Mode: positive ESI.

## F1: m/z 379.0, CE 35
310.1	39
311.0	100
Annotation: Likely inorganic or metal-containing ion. A better scan would help confirm this. Estimated probability 0.78. RT 17.0 min.

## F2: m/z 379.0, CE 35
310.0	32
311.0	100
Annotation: Likely inorganic or metal-containing ion. A better scan would help confirm this. Estimated probability 0.78. RT 17.1 min.

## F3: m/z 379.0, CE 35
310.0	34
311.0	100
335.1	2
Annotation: Likely inorganic or metal-containing ion. A better scan would help confirm this. Estimated probability 0.78. RT 17.1 min.

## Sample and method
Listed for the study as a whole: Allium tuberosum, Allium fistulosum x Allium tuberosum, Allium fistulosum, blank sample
Mass spectrometer: LTQ-FT (Thermo Fisher Scientific)
This injection: cultivar: Nakamidori; tissue: leaf; organism: Allium fistulosum x Allium tuberosum
Title: Comaparaive metabolite analysis of three Allium species
